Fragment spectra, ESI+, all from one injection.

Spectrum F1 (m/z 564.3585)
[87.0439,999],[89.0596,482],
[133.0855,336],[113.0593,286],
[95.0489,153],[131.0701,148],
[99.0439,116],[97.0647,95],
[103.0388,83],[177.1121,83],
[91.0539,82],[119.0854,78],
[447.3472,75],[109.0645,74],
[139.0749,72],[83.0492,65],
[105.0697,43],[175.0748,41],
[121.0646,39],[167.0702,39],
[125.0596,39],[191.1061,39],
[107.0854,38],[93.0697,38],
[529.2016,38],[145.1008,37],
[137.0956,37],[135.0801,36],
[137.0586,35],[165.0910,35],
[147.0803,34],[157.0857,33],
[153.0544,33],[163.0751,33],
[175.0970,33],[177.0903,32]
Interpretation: [M+NH4]+ of C24H50O13, probably dodecaethylene glycol, OCCOCCOCCOCCOCCOCCOCCOCCOCCOCCOCCOCCO. Likely class: Organooxygen compounds. RT = 5.1 min.
Peaks:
- 83.0492 C5H7O+
- 87.0439 C4H7O2+
- 89.0596 C4H9O2+
- 91.0539 C7H7+
- 95.0489 C6H7O+
- 97.0647 C6H9O+
- 99.0439 C5H7O2+
- 103.0388 C4H7O3+
- 105.0697 C8H9+
- 109.0645 C7H9O+
- 113.0593 C6H9O2+
- 119.0854 C9H11+
- 131.0701 C6H11O3+
- 139.0749 C8H11O2+
- 175.0748 C11H11O2+
- 177.1121 C8H17O4+
Chance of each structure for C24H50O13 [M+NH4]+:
- dodecaethylene glycol, OCCOCCOCCOCCOCCOCCOCCOCCOCCOCCOCCOCCO: 0.82
- something else: 0.18

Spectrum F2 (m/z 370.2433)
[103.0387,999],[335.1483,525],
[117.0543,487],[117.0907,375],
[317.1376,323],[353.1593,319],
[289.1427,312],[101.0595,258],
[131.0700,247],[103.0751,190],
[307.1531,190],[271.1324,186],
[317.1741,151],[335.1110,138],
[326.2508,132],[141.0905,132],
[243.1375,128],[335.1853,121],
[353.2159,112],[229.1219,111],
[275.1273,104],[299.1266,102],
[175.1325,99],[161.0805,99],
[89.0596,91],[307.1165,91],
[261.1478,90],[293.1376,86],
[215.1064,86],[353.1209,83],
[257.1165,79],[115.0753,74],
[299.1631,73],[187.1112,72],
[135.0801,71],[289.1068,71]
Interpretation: Neutral losses: NH3 to 353.2159. By mass alone: 161.0805 C7H13O4+, 141.0905 C8H13O2+, 135.0801 C9H11O+, 131.0700 C6H11O3+, 117.0907 C6H13O2+, 117.0543 C5H9O3+, 115.0753 C6H11O2+, 103.0751 C5H11O2+, 103.0387 C4H7O3+, 101.0595 C5H9O2+, 89.0596 C4H9O2+. RT = 5.2 min

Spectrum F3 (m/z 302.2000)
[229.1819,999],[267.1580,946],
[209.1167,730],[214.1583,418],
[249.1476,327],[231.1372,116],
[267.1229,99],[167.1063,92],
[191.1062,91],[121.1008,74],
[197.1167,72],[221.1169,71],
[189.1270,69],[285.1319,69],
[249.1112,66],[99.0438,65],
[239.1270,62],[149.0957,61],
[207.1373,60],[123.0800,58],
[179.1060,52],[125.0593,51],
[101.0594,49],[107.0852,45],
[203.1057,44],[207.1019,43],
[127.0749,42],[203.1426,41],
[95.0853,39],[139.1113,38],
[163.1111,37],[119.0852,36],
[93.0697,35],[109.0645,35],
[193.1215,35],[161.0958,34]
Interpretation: By mass alone: 123.0800 C8H11O+, 99.0438 C5H7O2+. RT = 5.2 min

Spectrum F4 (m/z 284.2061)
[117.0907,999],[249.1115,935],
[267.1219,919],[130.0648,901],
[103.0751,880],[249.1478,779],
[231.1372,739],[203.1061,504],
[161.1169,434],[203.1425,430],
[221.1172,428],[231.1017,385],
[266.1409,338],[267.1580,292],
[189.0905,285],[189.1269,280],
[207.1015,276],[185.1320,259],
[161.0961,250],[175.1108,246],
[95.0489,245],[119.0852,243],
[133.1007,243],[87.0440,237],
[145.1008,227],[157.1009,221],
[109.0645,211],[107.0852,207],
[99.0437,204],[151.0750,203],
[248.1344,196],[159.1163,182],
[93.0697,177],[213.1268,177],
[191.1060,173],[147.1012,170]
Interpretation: Best ion formula, uncertain: C12H30NO6+. The call may need more than this one scan. Some main peaks are unassigned, so the spectrum may be mixed. RT = 4.9 min

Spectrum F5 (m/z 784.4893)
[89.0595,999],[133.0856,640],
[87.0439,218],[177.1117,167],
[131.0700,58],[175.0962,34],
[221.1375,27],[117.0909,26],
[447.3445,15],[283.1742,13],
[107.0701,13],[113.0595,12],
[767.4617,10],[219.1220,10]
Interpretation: [M+NH4]+ of C34H70O18, probably HO-PEG17-OH, OCCOCCOCCOCCOCCOCCOCCOCCOCCOCCOCCOCCOCCOCCOCCOCCOCCO. Likely class: Organooxygen compounds. RT = 5.1 min.
Peaks:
- 87.0439 C4H7O2+
- 89.0595 C4H9O2+
- 131.0700 C6H11O3+
- 177.1117 C8H17O4+
Chance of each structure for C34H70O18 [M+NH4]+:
- HO-PEG17-OH, OCCOCCOCCOCCOCCOCCOCCOCCOCCOCCOCCOCCOCCOCCOCCOCCOCCO: 0.87
- something else: 0.13

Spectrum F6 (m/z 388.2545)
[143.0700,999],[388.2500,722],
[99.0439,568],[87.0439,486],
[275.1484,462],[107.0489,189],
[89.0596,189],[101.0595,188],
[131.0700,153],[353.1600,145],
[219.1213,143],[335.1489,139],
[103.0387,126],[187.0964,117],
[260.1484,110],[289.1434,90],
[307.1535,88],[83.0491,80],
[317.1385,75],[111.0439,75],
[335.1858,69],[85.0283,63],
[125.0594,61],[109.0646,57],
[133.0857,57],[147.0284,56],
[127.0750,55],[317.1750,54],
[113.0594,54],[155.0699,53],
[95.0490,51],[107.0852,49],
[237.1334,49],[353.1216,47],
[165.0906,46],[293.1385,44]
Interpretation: By mass alone: 155.0699 C8H11O3+, 147.0284 C5H7O5+, 143.0700 C7H11O3+, 131.0700 C6H11O3+, 127.0750 C7H11O2+, 125.0594 C7H9O2+, 113.0594 C6H9O2+, 111.0439 C6H7O2+, 109.0646 C7H9O+, 107.0489 C7H7O+, 103.0387 C4H7O3+, 101.0595 C5H9O2+, 99.0439 C5H7O2+, 95.0490 C6H7O+, 89.0596 C4H9O2+, 87.0439 C4H7O2+, 85.0283 C4H5O2+, 83.0491 C5H7O+. Commonly read as 89.0596 (polyethylene glycol unit), though other structures fit. RT = 5.1 min

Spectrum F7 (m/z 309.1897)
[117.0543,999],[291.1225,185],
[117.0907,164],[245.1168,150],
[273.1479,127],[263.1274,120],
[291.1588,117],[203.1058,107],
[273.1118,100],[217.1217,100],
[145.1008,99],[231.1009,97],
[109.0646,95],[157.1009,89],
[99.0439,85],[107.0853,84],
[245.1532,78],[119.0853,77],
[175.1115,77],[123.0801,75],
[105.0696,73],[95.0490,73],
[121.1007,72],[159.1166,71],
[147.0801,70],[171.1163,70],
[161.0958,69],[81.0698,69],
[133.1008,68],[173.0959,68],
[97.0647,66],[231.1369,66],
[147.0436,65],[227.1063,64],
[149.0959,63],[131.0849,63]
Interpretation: By mass alone: 159.1166 C12H15+, 149.0959 C10H13O+, 123.0801 C8H11O+, 119.0853 C9H11+, 117.0907 C6H13O2+, 117.0543 C5H9O3+, 109.0646 C7H9O+, 107.0853 C8H11+, 105.0696 C8H9+, 99.0439 C5H7O2+, 97.0647 C6H9O+, 95.0490 C6H7O+, 81.0698 C6H9+. Formula candidates: C14H29O7+ (score 0.10, explains 52%). RT = 5.0 min

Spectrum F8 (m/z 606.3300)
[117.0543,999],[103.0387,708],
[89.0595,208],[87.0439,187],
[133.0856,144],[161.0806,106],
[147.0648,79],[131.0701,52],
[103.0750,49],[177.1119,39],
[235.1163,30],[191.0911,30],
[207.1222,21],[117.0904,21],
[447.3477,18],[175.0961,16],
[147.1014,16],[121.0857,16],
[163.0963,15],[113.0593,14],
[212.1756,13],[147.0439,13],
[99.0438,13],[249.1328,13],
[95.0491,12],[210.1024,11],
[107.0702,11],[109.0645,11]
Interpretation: [M+NH4]+ of C25H48O15, probably COC(=O)COCCOCCOCCOCCOCCOCCOCCOCCOCCOCCOCC(=O)O. Likely class: Carboxylic acids and derivatives. RT = 5.2 min.
Peaks:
- 87.0439 C4H7O2+
- 89.0595 C4H9O2+
- 103.0387 C4H7O3+
- 103.0750 C5H11O2+
- 117.0543 C5H9O3+
- 131.0701 C6H11O3+
- 147.0648 C6H11O4+
- 161.0806 C7H13O4+
Chance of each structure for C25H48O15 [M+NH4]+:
- COC(=O)COCCOCCOCCOCCOCCOCCOCCOCCOCCOCCOCC(=O)O: 0.71
- something else: 0.29

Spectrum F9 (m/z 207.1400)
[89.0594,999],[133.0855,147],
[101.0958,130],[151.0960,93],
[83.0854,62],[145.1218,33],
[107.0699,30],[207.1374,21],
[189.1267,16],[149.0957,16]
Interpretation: Ion C13H19O2+, likely [M+H]+ of C13H18O2; structure open. RT = 5.2 min.
Peaks:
- 83.0854 C6H11+ (C7H8O2 lost)
- 101.0958 C6H13O+ (C7H6O lost)
- 207.1374 C13H19O2+ precursor

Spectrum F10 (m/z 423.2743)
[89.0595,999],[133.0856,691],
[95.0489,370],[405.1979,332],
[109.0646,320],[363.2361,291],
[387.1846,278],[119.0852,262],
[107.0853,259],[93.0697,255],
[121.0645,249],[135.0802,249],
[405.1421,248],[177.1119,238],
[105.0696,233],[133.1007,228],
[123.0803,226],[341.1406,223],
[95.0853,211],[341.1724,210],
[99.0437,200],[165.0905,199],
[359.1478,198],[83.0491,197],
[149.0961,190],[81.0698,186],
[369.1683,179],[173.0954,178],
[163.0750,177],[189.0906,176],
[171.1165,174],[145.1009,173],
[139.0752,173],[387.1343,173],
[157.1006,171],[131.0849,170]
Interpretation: Best ion formula, uncertain: C24H39O6+. The call may need more than this one scan. RT = 5.2 min.
Peaks:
- 81.0698 C6H9+
- 83.0491 C5H7O+
- 93.0697 C7H9+
- 95.0489 C6H7O+
- 95.0853 C7H11+
- 99.0437 C5H7O2+
- 105.0696 C8H9+
- 107.0853 C8H11+
- 109.0646 C7H9O+
- 119.0852 C9H11+
- 121.0645 C8H9O+
- 123.0803 C8H11O+
- 131.0849 C10H11+
- 135.0802 C9H11O+
- 139.0752 C8H11O2+
- 149.0961 C10H13O+
- 157.1006 C12H13+
- 163.0750 C10H11O2+
- 165.0905 C10H13O2+
- 171.1165 C13H15+
- 173.0954 C12H13O+
- 189.0906 C12H13O2+

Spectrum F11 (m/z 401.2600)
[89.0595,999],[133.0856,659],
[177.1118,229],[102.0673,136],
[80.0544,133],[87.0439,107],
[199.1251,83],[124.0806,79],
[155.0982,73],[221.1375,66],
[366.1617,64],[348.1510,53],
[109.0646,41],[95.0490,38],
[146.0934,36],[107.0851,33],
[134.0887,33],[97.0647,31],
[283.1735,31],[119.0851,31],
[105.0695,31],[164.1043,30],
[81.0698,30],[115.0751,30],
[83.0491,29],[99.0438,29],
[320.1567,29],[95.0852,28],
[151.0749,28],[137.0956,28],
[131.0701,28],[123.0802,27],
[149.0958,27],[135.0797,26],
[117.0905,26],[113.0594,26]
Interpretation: By mass alone: 89.0595 C4H9O2+, 87.0439 C4H7O2+. Commonly read as 89.0595 (polyethylene glycol unit), though other structures fit. RT = 5.0 min

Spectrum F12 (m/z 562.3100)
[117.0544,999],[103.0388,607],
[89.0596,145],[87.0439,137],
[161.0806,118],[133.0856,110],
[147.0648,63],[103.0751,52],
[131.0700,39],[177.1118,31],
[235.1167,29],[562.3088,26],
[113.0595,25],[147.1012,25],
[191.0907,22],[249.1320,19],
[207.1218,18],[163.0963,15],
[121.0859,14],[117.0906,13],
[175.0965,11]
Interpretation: By mass alone: 161.0806 C7H13O4+, 147.0648 C6H11O4+, 117.0544 C5H9O3+, 103.0751 C5H11O2+, 103.0388 C4H7O3+, 89.0596 C4H9O2+, 87.0439 C4H7O2+. RT = 5.0 min

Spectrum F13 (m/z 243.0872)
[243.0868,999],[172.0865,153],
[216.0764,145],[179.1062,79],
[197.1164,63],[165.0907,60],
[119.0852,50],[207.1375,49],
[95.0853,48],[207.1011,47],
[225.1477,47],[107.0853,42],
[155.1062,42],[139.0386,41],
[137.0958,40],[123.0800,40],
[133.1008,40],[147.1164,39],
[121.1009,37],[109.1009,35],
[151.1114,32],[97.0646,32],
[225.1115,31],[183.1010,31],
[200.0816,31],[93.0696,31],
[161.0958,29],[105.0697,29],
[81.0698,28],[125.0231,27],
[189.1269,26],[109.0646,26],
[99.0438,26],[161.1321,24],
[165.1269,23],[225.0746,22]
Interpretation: Best ion formula, uncertain: C12H11N4O2+. A better scan would help confirm this. RT = 5.2 min

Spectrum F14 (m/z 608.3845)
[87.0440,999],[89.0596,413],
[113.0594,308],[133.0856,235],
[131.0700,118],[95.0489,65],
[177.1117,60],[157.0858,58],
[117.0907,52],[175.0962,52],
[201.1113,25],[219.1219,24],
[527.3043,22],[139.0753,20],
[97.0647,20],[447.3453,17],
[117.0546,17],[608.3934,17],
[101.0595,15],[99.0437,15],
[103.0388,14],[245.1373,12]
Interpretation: [M+NH4]+ of C26H54O14, probably HO-PEG13-OH, OCCOCCOCCOCCOCCOCCOCCOCCOCCOCCOCCOCCOCCO. Likely class: Organooxygen compounds. RT = 5.1 min.
Peaks:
- 87.0440 C4H7O2+
- 89.0596 C4H9O2+
- 95.0489 C6H7O+
- 113.0594 C6H9O2+
- 117.0907 C6H13O2+
- 131.0700 C6H11O3+
- 157.0858 C8H13O3+
- 175.0962 C8H15O4+
- 177.1117 C8H17O4+
Chance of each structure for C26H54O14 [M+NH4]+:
- HO-PEG13-OH, OCCOCCOCCOCCOCCOCCOCCOCCOCCOCCOCCOCCOCCO: 0.79
- something else: 0.21

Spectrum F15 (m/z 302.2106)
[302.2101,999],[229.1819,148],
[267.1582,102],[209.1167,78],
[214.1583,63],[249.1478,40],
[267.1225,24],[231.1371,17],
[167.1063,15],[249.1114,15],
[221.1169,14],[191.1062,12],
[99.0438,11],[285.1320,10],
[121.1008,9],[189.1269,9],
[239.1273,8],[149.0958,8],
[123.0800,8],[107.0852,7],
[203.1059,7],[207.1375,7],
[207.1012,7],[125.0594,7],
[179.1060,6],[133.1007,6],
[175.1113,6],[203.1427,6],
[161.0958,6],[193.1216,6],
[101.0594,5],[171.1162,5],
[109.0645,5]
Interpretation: By mass alone: 149.0958 C10H13O+, 123.0800 C8H11O+, 107.0852 C8H11+, 99.0438 C5H7O2+. RT = 5.1 min

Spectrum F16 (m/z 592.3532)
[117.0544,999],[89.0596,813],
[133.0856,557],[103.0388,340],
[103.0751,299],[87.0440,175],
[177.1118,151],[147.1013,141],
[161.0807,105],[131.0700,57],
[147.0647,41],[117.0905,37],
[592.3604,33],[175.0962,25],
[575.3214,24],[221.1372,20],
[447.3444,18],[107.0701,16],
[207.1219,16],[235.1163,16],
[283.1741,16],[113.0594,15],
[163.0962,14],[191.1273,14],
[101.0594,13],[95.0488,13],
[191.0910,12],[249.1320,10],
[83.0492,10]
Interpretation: [M+NH4]+ of C25H50O14, probably COC(=O)COCCOCCOCCOCCOCCOCCOCCOCCOCCOCCOCCO. Likely class: Carboxylic acids and derivatives. RT = 5.1 min.
Peaks:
- 87.0440 C4H7O2+
- 89.0596 C4H9O2+
- 103.0388 C4H7O3+
- 103.0751 C5H11O2+
- 117.0544 C5H9O3+
- 131.0700 C6H11O3+
- 147.0647 C6H11O4+
- 147.1013 C7H15O3+
- 161.0807 C7H13O4+
- 177.1118 C8H17O4+
Chance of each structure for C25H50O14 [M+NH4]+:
- COC(=O)COCCOCCOCCOCCOCCOCCOCCOCCOCCOCCOCCO: 0.72
- something else: 0.28
